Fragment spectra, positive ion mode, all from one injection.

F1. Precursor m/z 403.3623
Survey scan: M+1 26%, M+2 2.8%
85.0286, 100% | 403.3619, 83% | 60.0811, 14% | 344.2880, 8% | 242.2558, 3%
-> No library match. No confident formula. Fragments with one fitting formula: 85.0286 C4H5O2+, 60.0811 C3H10N+. Commonly read as 85.0286 (the acylcarnitine marker), though other structures fit. Elutes at 222 s. CE 30.

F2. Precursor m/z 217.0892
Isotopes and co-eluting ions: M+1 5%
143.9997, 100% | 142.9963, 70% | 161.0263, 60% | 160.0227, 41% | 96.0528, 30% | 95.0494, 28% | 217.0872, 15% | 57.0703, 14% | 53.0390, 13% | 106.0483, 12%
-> Likely magnesium adduct ion: MgC4H16N3O4Na+. Elutes at 225 s. CE 30.

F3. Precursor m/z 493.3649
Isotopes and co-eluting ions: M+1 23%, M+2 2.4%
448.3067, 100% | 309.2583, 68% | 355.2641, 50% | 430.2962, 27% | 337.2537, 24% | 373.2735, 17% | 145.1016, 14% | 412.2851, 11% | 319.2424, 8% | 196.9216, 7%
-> Likely formula C28H45NO5 ([M+NH4]+, ion C28H49N2O5+). Elutes at 224 s. CE 30.
Peaks: m/z 448.3067 C26H42NO5+ | m/z 430.2962 C26H40NO4+ | m/z 412.2851 C26H38NO3+ | m/z 373.2735 C24H37O3+ | m/z 145.1016 C11H13+

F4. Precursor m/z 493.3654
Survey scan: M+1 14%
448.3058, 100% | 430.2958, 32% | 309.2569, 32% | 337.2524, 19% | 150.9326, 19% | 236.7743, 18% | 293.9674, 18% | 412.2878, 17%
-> Tentative composition C28H49N2O5+. Elutes at 221 s. CE 30.
Peaks: m/z 448.3058 C26H42NO5+ | m/z 430.2958 C26H40NO4+

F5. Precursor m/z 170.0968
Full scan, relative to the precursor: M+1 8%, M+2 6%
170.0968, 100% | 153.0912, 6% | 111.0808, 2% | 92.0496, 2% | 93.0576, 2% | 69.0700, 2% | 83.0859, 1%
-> Ion formula C12H12N+; adduct and structure open. Elutes at 220 s. CE 30.

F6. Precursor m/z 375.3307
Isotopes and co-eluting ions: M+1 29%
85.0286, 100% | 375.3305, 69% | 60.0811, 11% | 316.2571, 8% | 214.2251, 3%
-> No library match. No confident formula. Fragments with one fitting formula: 85.0286 C4H5O2+, 60.0811 C3H10N+. Commonly read as 85.0286 (the acylcarnitine marker), though other structures fit. Elutes at 224 s. CE 30.

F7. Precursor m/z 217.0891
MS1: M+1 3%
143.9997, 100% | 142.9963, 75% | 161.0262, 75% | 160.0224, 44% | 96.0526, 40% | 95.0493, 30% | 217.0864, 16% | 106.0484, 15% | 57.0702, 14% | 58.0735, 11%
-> Likely magnesium adduct ion: MgC4H16N3O4Na+. Elutes at 221 s. CE 30.

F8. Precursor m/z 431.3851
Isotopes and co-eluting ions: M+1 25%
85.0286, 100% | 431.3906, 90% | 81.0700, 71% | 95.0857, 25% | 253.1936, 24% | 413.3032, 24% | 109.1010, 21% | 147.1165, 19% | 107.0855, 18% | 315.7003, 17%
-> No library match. No confident formula. Fragments with one fitting formula: 109.1010 C8H13+, 107.0855 C8H11+, 95.0857 C7H11+, 85.0286 C4H5O2+, 81.0700 C6H9+. Elutes at 222 s. CE 30.

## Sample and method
Source: Homo sapiens
Instrument: Thermo Q Exactive Plus Orbitrap
Sample metadata: time: time point 9; method: HILIC, positive mode; material: jejunum lumen supernatant; factor: Time point 9
Title: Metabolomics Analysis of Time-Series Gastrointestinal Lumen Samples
